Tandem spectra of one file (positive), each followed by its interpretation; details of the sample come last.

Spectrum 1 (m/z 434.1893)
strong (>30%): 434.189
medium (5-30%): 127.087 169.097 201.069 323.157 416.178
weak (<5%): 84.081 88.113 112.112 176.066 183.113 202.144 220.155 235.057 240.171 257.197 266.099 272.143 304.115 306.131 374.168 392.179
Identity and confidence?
C17H32N5O4S2+; most likely C17H31N5O4S2 as [M+H]+. No structure assigned. Likely class: Carboxylic acids and derivatives. RT 32 s.
Annotated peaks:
  m/z 84.081 C5H10N+
  m/z 88.113 C5H14N+
  m/z 112.112 C7H14N+
  m/z 127.087 C6H11N2O+
  m/z 169.097 C8H13N2O2+
  m/z 183.113 C9H15N2O2+
  m/z 202.144 C10H20NO3+
  m/z 240.171 C12H22N3O2+
  m/z 257.197 C12H25N4O2+
  m/z 266.099 C9H20N3O2S2+
  m/z 272.143 C12H22N3O2S+
  m/z 304.115 C12H22N3O2S2+
  m/z 306.131 C12H24N3O2S2+
  m/z 323.157 C12H27N4O2S2+
  m/z 374.168 C15H28N5O2S2+ (C2H4O2 lost)
  m/z 392.179 C15H30N5O3S2+ (C2H2O lost)
  m/z 416.178 C17H30N5O3S2+ (H2O lost)
  m/z 434.189 C17H32N5O4S2+ (precursor)

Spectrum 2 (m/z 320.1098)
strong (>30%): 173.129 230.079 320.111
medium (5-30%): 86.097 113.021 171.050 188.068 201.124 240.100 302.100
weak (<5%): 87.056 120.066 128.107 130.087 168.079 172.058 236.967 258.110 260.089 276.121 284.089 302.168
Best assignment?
Composition C14H19NNaO6+; not identified further. Likely class: Carboxylic acids and derivatives. RT 48 s.
Annotated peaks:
  m/z 86.097 C5H12N+
  m/z 113.021 C3H6NaO3+
  m/z 120.066 C4H10NO3+
  m/z 128.107 C7H14NO+
  m/z 130.087 C6H12NO2+
  m/z 168.079 C10H11NNa+
  m/z 172.058 C5H11NNaO4+
  m/z 188.068 C9H11NNaO2+
  m/z 230.079 C11H13NNaO3+ (C3H6O3 lost)
  m/z 240.100 C13H15NNaO2+ (CH4O4 lost)
  m/z 258.110 C13H17NNaO3+ (CH2O3 lost)
  m/z 260.089 C12H15NNaO4+ (C2H4O2 lost)
  m/z 276.121 C13H19NNaO4+ (CO2 lost)
  m/z 302.100 C14H17NNaO5+ (H2O lost)
  m/z 320.111 C14H19NNaO6+ (precursor)

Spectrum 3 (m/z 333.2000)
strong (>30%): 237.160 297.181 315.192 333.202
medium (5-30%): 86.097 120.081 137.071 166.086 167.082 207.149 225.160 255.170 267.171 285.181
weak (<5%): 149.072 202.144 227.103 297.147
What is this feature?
By mass alone: 137.071 C7H9N2O+, 120.081 C8H10N+, 86.097 C5H12N+. Formula: undetermined. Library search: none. RT 46 s.

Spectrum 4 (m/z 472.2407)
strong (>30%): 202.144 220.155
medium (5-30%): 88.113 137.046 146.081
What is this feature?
By mass alone: 146.081 C6H12NO3+, 137.046 C5H5N4O+, 88.113 C5H14N+. Tentative formulas, best first: C19H38NO12+ 0.24; C20H34N5O8+ 0.20. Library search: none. RT 35 s.

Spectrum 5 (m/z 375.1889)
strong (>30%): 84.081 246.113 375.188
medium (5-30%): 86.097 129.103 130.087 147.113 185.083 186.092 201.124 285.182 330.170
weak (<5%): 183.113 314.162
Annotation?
Ion formula probably C15H27N4O7+. This scan alone may not settle the call. RT 29 s.
Annotated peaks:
  m/z 84.081 C5H10N+
  m/z 86.097 C5H12N+
  m/z 129.103 C6H13N2O+
  m/z 130.087 C6H12NO2+
  m/z 147.113 C6H15N2O2+
  m/z 183.113 C9H15N2O2+
  m/z 185.083 C10H9N4+
  m/z 186.092 C12H12NO+
  m/z 201.124 C9H17N2O3+
  m/z 246.113 C14H16NO3+
  m/z 285.182 C14H25N2O4+ (CH2N2O3 lost)
  m/z 375.188 C15H27N4O7+ (precursor)

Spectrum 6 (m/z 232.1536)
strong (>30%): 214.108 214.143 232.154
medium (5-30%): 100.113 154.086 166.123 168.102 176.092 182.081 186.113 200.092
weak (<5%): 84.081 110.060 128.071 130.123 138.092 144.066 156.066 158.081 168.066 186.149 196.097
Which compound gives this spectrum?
Ion formula probably C11H22NO4+. This scan alone may not settle the call. RT 41 s.
Annotated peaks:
  m/z 84.081 C5H10N+
  m/z 100.113 C6H14N+
  m/z 110.060 C6H8NO+
  m/z 128.071 C6H10NO2+
  m/z 130.123 C7H16NO+
  m/z 138.092 C8H12NO+ (C3H10O3 lost)
  m/z 144.066 C6H10NO3+ (C5H12O lost)
  m/z 154.086 C8H12NO2+ (C3H10O2 lost)
  m/z 158.081 C7H12NO3+ (C4H10O lost)
  m/z 166.123 C10H16NO+ (CH6O3 lost)
  m/z 168.102 C9H14NO2+ (C2H8O2 lost)
  m/z 176.092 C7H14NO4+ (C4H8 lost)
  m/z 186.113 C9H16NO3+ (C2H6O lost)
  m/z 186.149 C10H20NO2+ (CH2O2 lost)
  m/z 214.143 C11H20NO3+ (H2O lost)
  m/z 232.154 C11H22NO4+ (precursor)

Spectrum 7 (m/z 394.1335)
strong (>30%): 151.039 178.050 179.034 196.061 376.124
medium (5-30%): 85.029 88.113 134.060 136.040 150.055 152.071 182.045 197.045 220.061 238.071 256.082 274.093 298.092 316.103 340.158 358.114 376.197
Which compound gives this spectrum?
Tentatively CC(=O)NC1C(O)CC(O)(C(=O)O)OC1C(OC(C)=O)C(O)COC(C)=O or a related isomer (C15H23NO11, [M+H]+). RT 36 s.
Annotated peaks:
  m/z 85.029 C4H5O2+
  m/z 88.113 C5H14N+
  m/z 134.060 C8H8NO+
  m/z 136.040 C7H6NO2+
  m/z 150.055 C8H8NO2+
  m/z 151.039 C8H7O3+
  m/z 152.071 C8H10NO2+
  m/z 178.050 C9H8NO3+
  m/z 179.034 C9H7O4+
  m/z 182.045 C8H8NO4+
  m/z 196.061 C9H10NO4+
  m/z 197.045 C9H9O5+
  m/z 256.082 C11H14NO6+
  m/z 274.093 C11H16NO7+
  m/z 298.092 C13H16NO7+ (C2H8O4 lost)
  m/z 316.103 C13H18NO8+ (C2H6O3 lost)
  m/z 358.114 C15H20NO9+ (2 H2O lost)
  m/z 376.124 C15H22NO10+ (H2O lost)
Possible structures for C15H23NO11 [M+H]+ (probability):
  32% CC(=O)NC1C(O)CC(O)(C(=O)O)OC1C(OC(C)=O)C(O)COC(C)=O
  14% CC(=O)NC1C(O)CC(O)(C(=O)O)OC1C(O)C(COC(C)=O)OC(C)=O
  6% CC(=O)NC(C(O)CC(=O)C(=O)O)C(O)C(OC(C)=O)C(O)COC(C)=O
  4% CC(=O)NC(C(O)CC(=O)C(=O)O)C(O)C(O)C(COC(C)=O)OC(C)=O
  44% other

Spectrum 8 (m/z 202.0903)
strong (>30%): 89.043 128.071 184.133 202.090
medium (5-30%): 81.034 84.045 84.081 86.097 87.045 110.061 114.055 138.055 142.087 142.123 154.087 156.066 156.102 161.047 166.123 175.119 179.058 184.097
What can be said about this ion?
Ion formula probably C9H16NO2S+. Possibly formed in the source. RT 28 s.
Annotated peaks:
  m/z 81.034 C5H5O+
  m/z 84.045 C4H6NO+
  m/z 84.081 C5H10N+
  m/z 86.097 C5H12N+
  m/z 87.045 C4H7O2+
  m/z 89.043 C4H9S+
  m/z 110.061 C6H8NO+ (C3H8OS lost)
  m/z 114.055 C5H8NO2+ (C4H8S lost)
  m/z 128.071 C6H10NO2+ (C3H6S lost)
  m/z 138.055 C7H8NO2+ (C2H8S lost)
  m/z 142.087 C7H12NO2+ (C2H4S lost)
  m/z 142.123 C8H16NO+ (COS lost)
  m/z 154.087 C8H12NO2+ (CH4S lost)
  m/z 156.102 C8H14NO2+ (CH2S lost)
  m/z 202.090 C9H16NO2S+ (precursor)

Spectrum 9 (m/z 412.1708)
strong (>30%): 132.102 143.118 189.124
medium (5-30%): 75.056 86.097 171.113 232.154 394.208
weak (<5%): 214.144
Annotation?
By mass alone: 132.102 C6H14NO2+, 86.097 C5H12N+, 75.056 C2H7N2O+. Tentative formulas, best first: C18H26N3O8+ 0.21. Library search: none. RT 50 s.

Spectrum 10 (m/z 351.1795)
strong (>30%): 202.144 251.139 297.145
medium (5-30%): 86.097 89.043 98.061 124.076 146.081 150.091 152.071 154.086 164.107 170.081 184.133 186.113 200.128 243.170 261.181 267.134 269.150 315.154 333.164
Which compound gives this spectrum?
By mass alone: 146.081 C6H12NO3+, 124.076 C7H10NO+, 98.061 C5H8NO+, 86.097 C5H12N+. Formula: undetermined. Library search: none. RT 29 s.

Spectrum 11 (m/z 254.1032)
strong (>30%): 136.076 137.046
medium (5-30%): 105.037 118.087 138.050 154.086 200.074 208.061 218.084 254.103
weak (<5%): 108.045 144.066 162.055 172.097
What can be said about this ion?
By mass alone: 137.046 C5H5N4O+, 136.076 C8H10NO+, 118.087 C5H12NO2+. Formula: undetermined. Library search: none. RT 23 s.

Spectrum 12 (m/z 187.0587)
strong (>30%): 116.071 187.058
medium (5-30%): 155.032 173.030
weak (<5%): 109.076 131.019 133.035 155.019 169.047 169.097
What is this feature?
Reads as inorganic or metal-containing ion. This scan alone may not settle the call. RT 17 s.

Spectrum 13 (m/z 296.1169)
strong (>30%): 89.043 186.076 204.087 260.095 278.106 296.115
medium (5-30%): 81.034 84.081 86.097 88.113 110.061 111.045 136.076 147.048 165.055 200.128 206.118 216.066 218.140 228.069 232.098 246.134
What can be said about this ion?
Precursor loses H2O to 278.106, 2 H2O to 260.095. By mass alone: 111.045 C6H7O2+, 110.061 C6H8NO+, 88.113 C5H14N+, 86.097 C5H12N+, 84.081 C5H10N+, 81.034 C5H5O+. Tentative formulas, best first: C11H22NO6S+ 0.29. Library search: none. RT 39 s.

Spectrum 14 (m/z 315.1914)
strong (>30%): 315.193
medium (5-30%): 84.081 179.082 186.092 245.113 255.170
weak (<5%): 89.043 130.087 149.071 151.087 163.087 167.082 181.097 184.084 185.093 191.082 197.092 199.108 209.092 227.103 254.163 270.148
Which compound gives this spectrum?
Ion formula probably C15H27N2O5+. This ion alone may not settle the call. RT 42 s.
Annotated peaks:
  m/z 84.081 C5H10N+
  m/z 130.087 C6H12NO2+
  m/z 149.071 C8H9N2O+
  m/z 151.087 C8H11N2O+
  m/z 163.087 C9H11N2O+
  m/z 167.082 C8H11N2O2+
  m/z 181.097 C9H13N2O2+
  m/z 185.093 C8H13N2O3+
  m/z 186.092 C12H12NO+
  m/z 197.092 C9H13N2O3+
  m/z 199.108 C9H15N2O3+
  m/z 227.103 C10H15N2O4+ (C5H12O lost)
  m/z 245.113 C10H17N2O5+ (C5H10 lost)
  m/z 255.170 C13H23N2O3+ (C2H4O2 lost)
  m/z 315.193 C15H27N2O5+ (precursor)

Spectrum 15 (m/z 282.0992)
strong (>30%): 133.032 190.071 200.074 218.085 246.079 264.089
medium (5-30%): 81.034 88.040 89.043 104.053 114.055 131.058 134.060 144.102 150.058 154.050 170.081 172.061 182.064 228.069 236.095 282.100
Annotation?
Ion formula probably C13H16NO6+. RT 26 s.

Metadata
Organism: Mus musculus
Acquired on: Q Exactive
Preparation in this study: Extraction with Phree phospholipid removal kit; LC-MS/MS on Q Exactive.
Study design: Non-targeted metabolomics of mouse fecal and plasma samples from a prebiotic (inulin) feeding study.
Treatment: inulin prebiotic
Material: feces
Extract: Phree phospholipid removal kit
Study: Plasma and Fecal Samples
Tags: metabolomics, plasma
